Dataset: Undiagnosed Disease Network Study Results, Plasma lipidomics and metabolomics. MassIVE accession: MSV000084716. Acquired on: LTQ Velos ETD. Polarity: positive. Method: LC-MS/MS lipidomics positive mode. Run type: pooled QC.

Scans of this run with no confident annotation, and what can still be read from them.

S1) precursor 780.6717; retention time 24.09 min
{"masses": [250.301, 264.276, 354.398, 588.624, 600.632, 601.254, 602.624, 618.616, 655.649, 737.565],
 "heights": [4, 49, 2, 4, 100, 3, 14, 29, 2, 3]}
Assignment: Tentative composition C47H90NO7+.

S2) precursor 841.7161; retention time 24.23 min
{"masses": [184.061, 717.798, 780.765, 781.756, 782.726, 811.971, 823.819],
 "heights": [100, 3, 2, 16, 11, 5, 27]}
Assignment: Tentative composition C49H98N2O6P+. A better scan would help confirm this.

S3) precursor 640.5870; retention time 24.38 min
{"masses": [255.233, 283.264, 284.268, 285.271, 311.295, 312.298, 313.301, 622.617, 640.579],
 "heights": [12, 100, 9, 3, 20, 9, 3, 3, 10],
 "assignment": ["C16H31O2+", "C18H35O2+", "", "", "C20H39O2+", "", "", "", ""]}
Assignment: Tentative composition C39H78NO5+.

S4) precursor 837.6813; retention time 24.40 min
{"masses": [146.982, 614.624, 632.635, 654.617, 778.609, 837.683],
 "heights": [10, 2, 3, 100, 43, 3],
 "assignment": ["C2H5NaO4P+", "", "", "", "C44H86NNaO6P+ (C3H9N lost)", "C47H95N2NaO6P+ precursor"]}
Assignment: Likely the lipid SM 42:1;O2 (C47H95N2O6P, [M+Na]+). Estimated probability 0.83.

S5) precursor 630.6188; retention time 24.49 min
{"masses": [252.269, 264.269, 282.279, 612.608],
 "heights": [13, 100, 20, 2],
 "assignment": ["C17H34N+", "C18H34N+", "C18H36NO+", ""]}
Assignment: Tentatively the lipid Cer 42:2;O2 (C42H81NO3, [M+H-H2O]+). Estimated probability 0.67.

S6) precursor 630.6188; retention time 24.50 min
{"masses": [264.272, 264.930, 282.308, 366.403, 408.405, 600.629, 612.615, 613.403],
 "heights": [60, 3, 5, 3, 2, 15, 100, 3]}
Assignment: Tentative composition C42H80NO2+. A better scan would help confirm this.

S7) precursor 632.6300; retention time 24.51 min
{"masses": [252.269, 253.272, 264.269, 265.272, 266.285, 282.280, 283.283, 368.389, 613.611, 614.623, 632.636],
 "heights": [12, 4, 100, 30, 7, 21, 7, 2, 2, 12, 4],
 "assignment": ["C17H34N+", "", "C18H34N+", "", "C18H36N+", "C18H36NO+", "", "", "", "C42H80NO+ (H2O lost)", "C42H82NO2+ precursor"]}
Assignment: Likely the lipid Cer 42:1;O2 (C42H83NO3, [M+H-H2O]+). Estimated probability 0.83.

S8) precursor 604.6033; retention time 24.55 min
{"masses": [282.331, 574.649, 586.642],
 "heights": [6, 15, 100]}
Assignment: Likely inorganic or metal-containing ion. Estimated probability 0.80.

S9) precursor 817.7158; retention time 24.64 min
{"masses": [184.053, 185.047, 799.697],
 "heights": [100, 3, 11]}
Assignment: Likely the lipid SM 42:0;O2 (C47H97N2O6P, [M+H]+). A better scan would help confirm this. Estimated probability 0.81.

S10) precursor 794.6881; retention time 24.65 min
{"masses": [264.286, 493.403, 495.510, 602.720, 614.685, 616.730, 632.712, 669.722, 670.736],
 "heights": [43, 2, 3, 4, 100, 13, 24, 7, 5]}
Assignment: The ion is C48H92NO7+. A better scan would help confirm this.

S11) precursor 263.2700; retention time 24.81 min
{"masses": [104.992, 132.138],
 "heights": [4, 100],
 "assignment": ["", "C7H18NO+"]}
Assignment: Tentative composition C14H35N2O2+. Estimated probability 0.74.

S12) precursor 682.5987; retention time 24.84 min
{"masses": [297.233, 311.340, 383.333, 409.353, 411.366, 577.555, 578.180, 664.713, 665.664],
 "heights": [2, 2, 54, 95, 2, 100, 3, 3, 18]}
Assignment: Tentative composition C41H80NO6+. A better scan would help confirm this.

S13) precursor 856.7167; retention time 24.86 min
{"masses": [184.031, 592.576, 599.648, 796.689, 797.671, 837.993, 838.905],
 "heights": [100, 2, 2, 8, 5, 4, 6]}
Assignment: Likely formula C50H98NO7P ([M+H]+, ion C50H99NO7P+). A better scan would help confirm this. Estimated probability 0.74.

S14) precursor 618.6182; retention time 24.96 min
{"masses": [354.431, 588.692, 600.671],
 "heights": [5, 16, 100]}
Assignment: Likely inorganic or metal-containing ion. A better scan would help confirm this. Estimated probability 0.78.

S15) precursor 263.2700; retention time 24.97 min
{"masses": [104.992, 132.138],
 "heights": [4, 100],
 "assignment": ["", "C7H18NO+"]}
Assignment: Tentative composition C14H35N2O2+. Estimated probability 0.74.

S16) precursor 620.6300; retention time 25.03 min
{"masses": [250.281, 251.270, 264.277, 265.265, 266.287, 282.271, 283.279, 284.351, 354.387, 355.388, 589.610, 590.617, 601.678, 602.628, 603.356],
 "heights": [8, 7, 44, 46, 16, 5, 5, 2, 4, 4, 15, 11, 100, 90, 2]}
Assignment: Likely inorganic or metal-containing ion. A better scan would help confirm this. Estimated probability 0.78.

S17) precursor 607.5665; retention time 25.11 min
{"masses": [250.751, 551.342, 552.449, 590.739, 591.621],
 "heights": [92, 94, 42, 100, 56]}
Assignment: The ion is C39H75O4+. A better scan would help confirm this.

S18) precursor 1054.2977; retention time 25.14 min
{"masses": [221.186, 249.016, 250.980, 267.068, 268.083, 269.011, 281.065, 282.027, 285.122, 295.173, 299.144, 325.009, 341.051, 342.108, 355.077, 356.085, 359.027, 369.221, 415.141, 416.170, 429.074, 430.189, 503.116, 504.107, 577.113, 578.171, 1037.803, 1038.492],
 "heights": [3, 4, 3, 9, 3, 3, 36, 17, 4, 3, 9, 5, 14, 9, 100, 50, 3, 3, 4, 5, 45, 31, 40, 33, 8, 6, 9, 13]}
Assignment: Likely siloxane background ion. A better scan would help confirm this. Estimated probability 0.93.

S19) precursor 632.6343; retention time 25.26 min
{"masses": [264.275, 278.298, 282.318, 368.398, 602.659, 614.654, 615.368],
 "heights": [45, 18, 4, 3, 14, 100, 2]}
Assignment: The ion is C42H82NO2+. This ion alone may not settle the call. Much of the strong signal is not assigned to this ion.
